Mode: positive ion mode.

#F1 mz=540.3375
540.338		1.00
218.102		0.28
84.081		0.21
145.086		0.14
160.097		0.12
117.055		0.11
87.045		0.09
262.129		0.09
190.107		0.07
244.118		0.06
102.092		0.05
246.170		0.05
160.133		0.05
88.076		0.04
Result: Fragments with one fitting formula: 160.133 C8H18NO2+, 160.097 C7H14NO3+, 145.086 C7H13O3+, 117.055 C5H9O3+, 102.092 C5H12NO+, 88.076 C4H10NO+. It comes off at 6.4 min.

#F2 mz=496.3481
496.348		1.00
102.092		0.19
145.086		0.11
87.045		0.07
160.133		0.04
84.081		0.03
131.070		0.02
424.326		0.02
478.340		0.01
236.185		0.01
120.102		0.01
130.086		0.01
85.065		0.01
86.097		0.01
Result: Fragments with one fitting formula: 160.133 C8H18NO2+, 145.086 C7H13O3+, 131.070 C6H11O3+, 102.092 C5H12NO+. It comes off at 6.5 min.

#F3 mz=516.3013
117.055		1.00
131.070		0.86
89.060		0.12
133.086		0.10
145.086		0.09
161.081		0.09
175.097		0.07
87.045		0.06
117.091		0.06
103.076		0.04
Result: Likely formula C22H42O12 ([M+NH4]+, ion C22H46NO12+). Estimated probability 0.84. It comes off at 6.5 min.
Annotated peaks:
175.097 C8H15O4+
161.081 C7H13O4+
145.086 C7H13O3+
133.086 C6H13O3+
131.070 C6H11O3+
117.091 C6H13O2+
117.055 C5H9O3+
103.076 C5H11O2+
89.060 C4H9O2+
87.045 C4H7O2+

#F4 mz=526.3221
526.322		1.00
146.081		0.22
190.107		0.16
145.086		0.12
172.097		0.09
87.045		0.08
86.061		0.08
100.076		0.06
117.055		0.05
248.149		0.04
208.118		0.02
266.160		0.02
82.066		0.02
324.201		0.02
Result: Likely formula C24H47NO11 ([M+H]+, ion C24H48NO11+). Estimated probability 0.87. It comes off at 6.5 min.
Annotated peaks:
526.322 C24H48NO11+ precursor
324.201 C14H30NO7+
266.160 C11H24NO6+
248.149 C11H22NO5+
208.118 C8H18NO5+
190.107 C8H16NO4+
172.097 C8H14NO3+
146.081 C6H12NO3+
145.086 C7H13O3+
117.055 C5H9O3+
100.076 C5H10NO+
87.045 C4H7O2+
86.061 C4H8NO+
82.066 C5H8N+

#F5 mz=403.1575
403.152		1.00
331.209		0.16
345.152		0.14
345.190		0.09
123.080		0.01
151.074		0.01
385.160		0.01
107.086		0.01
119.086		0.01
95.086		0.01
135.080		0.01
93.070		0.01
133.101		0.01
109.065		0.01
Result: Fragments with one fitting formula: 135.080 C9H11O+, 123.080 C8H11O+, 119.086 C9H11+, 107.086 C8H11+. It comes off at 6.6 min.

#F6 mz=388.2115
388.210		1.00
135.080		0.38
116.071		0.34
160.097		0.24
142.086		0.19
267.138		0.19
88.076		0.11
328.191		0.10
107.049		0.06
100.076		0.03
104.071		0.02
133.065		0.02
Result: Neutral losses: C2H4O2 to 328.191. Tentative formulas, best first: C22H30NO5+ 0.87. If C22H30NO5+: main product ions: 328.191 C20H26NO3+, 267.138 C18H19O2+, 160.097 C7H14NO3+, 142.086 C7H12NO2+, 135.080 C9H11O+, 133.065 C9H9O+, 116.071 C5H10NO2+, 107.049 C7H7O+, 104.071 C4H10NO2+, 100.076 C5H10NO+, 88.076 C4H10NO+. It comes off at 6.8 min.

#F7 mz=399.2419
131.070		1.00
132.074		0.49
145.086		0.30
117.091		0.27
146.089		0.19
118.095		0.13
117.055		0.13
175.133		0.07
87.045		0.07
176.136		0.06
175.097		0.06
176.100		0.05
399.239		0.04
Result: Likely formula C17H32O9 ([M+NH4]+, ion C17H36NO9+). What was isolated is the M+1 isotope of that ion. Estimated probability 0.86. It comes off at 6.8 min.

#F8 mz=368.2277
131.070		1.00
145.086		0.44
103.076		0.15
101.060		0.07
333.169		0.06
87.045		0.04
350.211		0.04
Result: Likely formula C16H30O8 ([M+NH4]+, ion C16H34NO8+). Estimated probability 0.71. It comes off at 7.0 min.
Annotated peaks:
145.086 C7H13O3+
131.070 C6H11O3+
103.076 C5H11O2+
101.060 C5H9O2+
87.045 C4H7O2+

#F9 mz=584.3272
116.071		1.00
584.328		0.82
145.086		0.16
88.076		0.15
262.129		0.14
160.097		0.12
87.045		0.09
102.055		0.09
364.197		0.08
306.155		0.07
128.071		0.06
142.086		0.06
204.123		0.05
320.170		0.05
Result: Tentative formulas, best first: C26H50NO13+ 0.60. If C26H50NO13+: main product ions: 364.197 C16H30NO8+, 320.170 C14H26NO7+, 306.155 C13H24NO7+, 262.129 C11H20NO6+, 204.123 C9H18NO4+, 160.097 C7H14NO3+, 145.086 C7H13O3+, 87.045 C4H7O2+. It comes off at 6.7 min.

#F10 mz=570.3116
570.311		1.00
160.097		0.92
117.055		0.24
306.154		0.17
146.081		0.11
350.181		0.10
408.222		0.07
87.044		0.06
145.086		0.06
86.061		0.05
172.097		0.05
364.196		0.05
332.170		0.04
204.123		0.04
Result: Tentative formulas, best first: C25H48NO13+ 0.88. If C25H48NO13+: assigned ions: 408.222 C18H34NO9+, 364.196 C16H30NO8+, 350.181 C15H28NO8+, 332.170 C15H26NO7+, 306.154 C13H24NO7+, 204.123 C9H18NO4+, 172.097 C8H14NO3+, 160.097 C7H14NO3+, 146.081 C6H12NO3+, 145.086 C7H13O3+, 117.055 C5H9O3+, 87.044 C4H7O2+, 86.061 C4H8NO+. It comes off at 6.4 min.

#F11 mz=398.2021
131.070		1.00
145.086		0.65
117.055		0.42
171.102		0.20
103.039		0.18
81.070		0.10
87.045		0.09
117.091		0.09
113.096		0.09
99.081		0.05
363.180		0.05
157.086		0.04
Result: Tentative composition C16H32NO10+. This spectrum alone may not be enough to confirm it. Estimated probability 0.64. It comes off at 6.7 min.
Annotated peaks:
171.102 C9H15O3+
157.086 C8H13O3+
145.086 C7H13O3+
131.070 C6H11O3+
117.091 C6H13O2+
117.055 C5H9O3+
113.096 C7H13O+
103.039 C4H7O3+
99.081 C6H11O+
87.045 C4H7O2+
81.070 C6H9+

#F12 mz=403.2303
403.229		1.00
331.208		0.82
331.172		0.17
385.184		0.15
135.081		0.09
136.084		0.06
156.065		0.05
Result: Likely formula C18H36O8 ([M+Na]+, ion C18H36NaO8+). Likely class: Carboxylic acids and derivatives. This scan alone may not settle the call. Estimated probability 0.91. It comes off at 6.3 min.
Possible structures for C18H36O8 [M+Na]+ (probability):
CCC(C)COCCOCCOCCOCCOCCOCCC(=O)O 24%
CCCCCOCCOCCOCCOCCOCCOCCC(=O)O 19%
CC(O)COC(C)COC(C)COC(C)COC(C)COCCC(=O)O 5%
something else 52%
Annotated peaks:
403.229 C18H36NaO8+ precursor
331.208 C15H32NaO6+ (C3H4O2 lost)
135.081 C9H11O+

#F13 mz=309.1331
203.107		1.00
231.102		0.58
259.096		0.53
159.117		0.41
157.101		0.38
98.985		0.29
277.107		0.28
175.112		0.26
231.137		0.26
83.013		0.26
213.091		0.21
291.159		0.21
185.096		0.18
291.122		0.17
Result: Likely formula C16H20O6 ([M+H]+, ion C16H21O6+). Estimated probability 0.79. It comes off at 6.8 min.
Annotated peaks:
277.107 C15H17O5+ (CH4O lost)
259.096 C15H15O4+ (CH6O2 lost)
231.102 C14H15O3+ (C2H6O3 lost)
213.091 C14H13O2+ (C2H8O4 lost)
203.107 C13H15O2+
185.096 C13H13O+
175.112 C12H15O+
159.117 C12H15+
157.101 C12H13+
83.013 C4H3O2+

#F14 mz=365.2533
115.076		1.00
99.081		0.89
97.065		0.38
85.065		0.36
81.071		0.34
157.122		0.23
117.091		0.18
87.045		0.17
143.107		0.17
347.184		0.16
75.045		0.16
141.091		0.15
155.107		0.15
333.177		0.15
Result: Tentative composition C18H37O7+. Another ion of the same compound would help confirm this. Estimated probability 0.61. It comes off at 6.7 min.
Annotated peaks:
157.122 C9H17O2+
155.107 C9H15O2+
143.107 C8H15O2+
141.091 C8H13O2+
117.091 C6H13O2+
115.076 C6H11O2+
99.081 C6H11O+
97.065 C6H9O+
87.045 C4H7O2+
85.065 C5H9O+
81.071 C6H9+
75.045 C3H7O2+

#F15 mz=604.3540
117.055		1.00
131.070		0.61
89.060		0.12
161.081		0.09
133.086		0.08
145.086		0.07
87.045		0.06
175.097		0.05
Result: Tentative composition C26H54NO14+. Estimated probability 0.51. It comes off at 6.7 min.
Annotated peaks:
175.097 C8H15O4+
161.081 C7H13O4+
145.086 C7H13O3+
133.086 C6H13O3+
131.070 C6H11O3+
117.055 C5H9O3+
89.060 C4H9O2+
87.045 C4H7O2+

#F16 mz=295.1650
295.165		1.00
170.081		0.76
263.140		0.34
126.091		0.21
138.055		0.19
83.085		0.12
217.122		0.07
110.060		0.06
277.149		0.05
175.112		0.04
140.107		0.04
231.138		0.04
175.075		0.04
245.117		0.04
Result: Tentative composition C15H23N2O4+. Estimated probability 0.61. It comes off at 6.4 min.
Annotated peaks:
295.165 C15H23N2O4+ precursor
263.140 C14H19N2O3+ (CH4O lost)
217.122 C14H17O2+ (CH6N2O2 lost)
175.112 C12H15O+
175.075 C11H11O2+
170.081 C8H12NO3+
140.107 C8H14NO+
138.055 C7H8NO2+
126.091 C7H12NO+
110.060 C6H8NO+
83.085 C6H11+

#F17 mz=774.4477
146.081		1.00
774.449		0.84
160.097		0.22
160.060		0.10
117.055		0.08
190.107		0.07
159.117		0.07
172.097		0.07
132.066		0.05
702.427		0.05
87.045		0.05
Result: Fragments with one fitting formula: 172.097 C8H14NO3+, 160.097 C7H14NO3+, 160.060 C6H10NO4+, 159.117 C12H15+, 146.081 C6H12NO3+, 132.066 C5H10NO3+, 117.055 C5H9O3+. It comes off at 6.9 min.

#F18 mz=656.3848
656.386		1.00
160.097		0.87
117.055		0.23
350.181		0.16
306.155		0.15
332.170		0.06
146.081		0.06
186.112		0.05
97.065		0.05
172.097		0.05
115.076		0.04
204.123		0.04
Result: Tentative formulas, best first: C30H58NO14+ 0.82. If C30H58NO14+: fragments: 350.181 C15H28NO8+, 332.170 C15H26NO7+, 306.155 C13H24NO7+, 204.123 C9H18NO4+, 186.112 C9H16NO3+, 172.097 C8H14NO3+, 160.097 C7H14NO3+, 117.055 C5H9O3+, 115.076 C6H11O2+, 97.065 C6H9O+. It comes off at 6.6 min.

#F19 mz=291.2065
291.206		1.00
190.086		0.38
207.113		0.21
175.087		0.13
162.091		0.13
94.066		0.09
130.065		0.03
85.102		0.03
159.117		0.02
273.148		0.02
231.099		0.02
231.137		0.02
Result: Likely formula C17H26N2O2 ([M+H]+, ion C17H27N2O2+). Estimated probability 0.87. It comes off at 6.7 min.
Annotated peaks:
291.206 C17H27N2O2+ precursor
207.113 C11H15N2O2+ (C6H12 lost)
190.086 C11H12NO2+
175.087 C10H11N2O+
162.091 C10H12NO+
159.117 C12H15+
130.065 C9H8N+
94.066 C6H8N+
85.102 C6H13+

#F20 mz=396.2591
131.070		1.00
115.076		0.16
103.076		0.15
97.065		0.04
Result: Tentative composition C18H38NO8+. Estimated probability 0.53. It comes off at 6.5 min.
Annotated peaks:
131.070 C6H11O3+
115.076 C6H11O2+
103.076 C5H11O2+
97.065 C6H9O+

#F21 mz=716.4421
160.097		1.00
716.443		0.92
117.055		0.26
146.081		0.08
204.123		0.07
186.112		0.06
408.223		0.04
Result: Tentative composition C33H66NO15+. Another ion of the same compound would help confirm this. Estimated probability 0.75. It comes off at 6.9 min.
Annotated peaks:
716.443 C33H66NO15+ precursor
408.223 C18H34NO9+
204.123 C9H18NO4+
186.112 C9H16NO3+
160.097 C7H14NO3+
146.081 C6H12NO3+
117.055 C5H9O3+

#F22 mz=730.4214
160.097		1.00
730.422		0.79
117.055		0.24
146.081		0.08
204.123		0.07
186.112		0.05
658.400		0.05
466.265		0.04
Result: Tentative formulas, best first: C33H64NO16+ 0.86. If C33H64NO16+: fragments: 658.400 C30H60NO14+, 466.265 C21H40NO10+, 204.123 C9H18NO4+, 186.112 C9H16NO3+, 160.097 C7H14NO3+, 146.081 C6H12NO3+, 117.055 C5H9O3+. It comes off at 6.9 min.

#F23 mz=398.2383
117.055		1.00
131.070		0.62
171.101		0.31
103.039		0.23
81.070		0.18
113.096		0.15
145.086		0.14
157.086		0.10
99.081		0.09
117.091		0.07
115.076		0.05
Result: Likely formula C17H32O9 ([M+NH4]+, ion C17H36NO9+). Estimated probability 0.75. It comes off at 6.6 min.
Annotated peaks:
171.101 C9H15O3+
157.086 C8H13O3+
145.086 C7H13O3+
131.070 C6H11O3+
117.091 C6H13O2+
117.055 C5H9O3+
115.076 C6H11O2+
113.096 C7H13O+
103.039 C4H7O3+
99.081 C6H11O+
81.070 C6H9+

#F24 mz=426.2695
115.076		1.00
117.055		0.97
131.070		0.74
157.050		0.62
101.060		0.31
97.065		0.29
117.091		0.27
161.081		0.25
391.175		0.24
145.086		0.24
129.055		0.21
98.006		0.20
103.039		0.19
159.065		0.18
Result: Tentative composition C19H40NO9+. Estimated probability 0.56. It comes off at 6.5 min.
Annotated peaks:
161.081 C7H13O4+
159.065 C7H11O4+
157.050 C7H9O4+
145.086 C7H13O3+
131.070 C6H11O3+
129.055 C6H9O3+
117.091 C6H13O2+
117.055 C5H9O3+
115.076 C6H11O2+
103.039 C4H7O3+
101.060 C5H9O2+
97.065 C6H9O+

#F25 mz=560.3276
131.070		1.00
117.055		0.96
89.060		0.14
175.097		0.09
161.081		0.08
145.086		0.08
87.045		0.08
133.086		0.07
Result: Tentative composition C24H50NO13+. This spectrum alone may not be enough to confirm it. Estimated probability 0.67. It comes off at 6.6 min.
Annotated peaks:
175.097 C8H15O4+
161.081 C7H13O4+
145.086 C7H13O3+
133.086 C6H13O3+
131.070 C6H11O3+
117.055 C5H9O3+
89.060 C4H9O2+
87.045 C4H7O2+

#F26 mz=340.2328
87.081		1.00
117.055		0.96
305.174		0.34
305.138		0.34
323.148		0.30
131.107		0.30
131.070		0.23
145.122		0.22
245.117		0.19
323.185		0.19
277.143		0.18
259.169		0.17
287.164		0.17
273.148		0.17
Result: Fragments with one fitting formula: 145.122 C8H17O2+, 131.107 C7H15O2+, 131.070 C6H11O3+, 117.055 C5H9O3+. It comes off at 6.7 min.

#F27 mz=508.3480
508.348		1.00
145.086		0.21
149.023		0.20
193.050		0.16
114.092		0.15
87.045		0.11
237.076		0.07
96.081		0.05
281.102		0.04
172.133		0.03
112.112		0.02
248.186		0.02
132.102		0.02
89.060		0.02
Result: Fragments with one fitting formula: 172.133 C9H18NO2+, 145.086 C7H13O3+, 132.102 C6H14NO2+, 114.092 C6H12NO+, 112.112 C7H14N+, 96.081 C6H10N+, 89.060 C4H9O2+. It comes off at 6.9 min.

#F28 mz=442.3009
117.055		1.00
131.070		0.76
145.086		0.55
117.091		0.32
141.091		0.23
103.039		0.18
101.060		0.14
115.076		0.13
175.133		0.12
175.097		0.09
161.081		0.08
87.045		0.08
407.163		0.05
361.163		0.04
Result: Tentative composition C20H44NO9+. Estimated probability 0.56. It comes off at 6.6 min.
Annotated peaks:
175.133 C9H19O3+
175.097 C8H15O4+
161.081 C7H13O4+
145.086 C7H13O3+
141.091 C8H13O2+
131.070 C6H11O3+
117.091 C6H13O2+
117.055 C5H9O3+
115.076 C6H11O2+
103.039 C4H7O3+
101.060 C5H9O2+
87.045 C4H7O2+

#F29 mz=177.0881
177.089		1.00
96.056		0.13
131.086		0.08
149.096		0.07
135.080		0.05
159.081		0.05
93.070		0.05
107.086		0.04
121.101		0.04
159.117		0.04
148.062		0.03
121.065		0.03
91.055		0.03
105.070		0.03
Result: Fragments with one fitting formula: 148.062 C6H6N5+, 135.080 C9H11O+, 121.101 C9H13+, 121.065 C8H9O+, 107.086 C8H11+, 105.070 C8H9+, 96.056 C4H6N3+, 93.070 C7H9+. It comes off at 6.9 min.

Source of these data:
Source given for the study: environmental samples
Mass spectrometer: Q Exactive
Preparation in this study: Seawater solid-phase extraction on PPL cartridges, analysed by untargeted LC-MS/MS on a Q Exactive.
Sample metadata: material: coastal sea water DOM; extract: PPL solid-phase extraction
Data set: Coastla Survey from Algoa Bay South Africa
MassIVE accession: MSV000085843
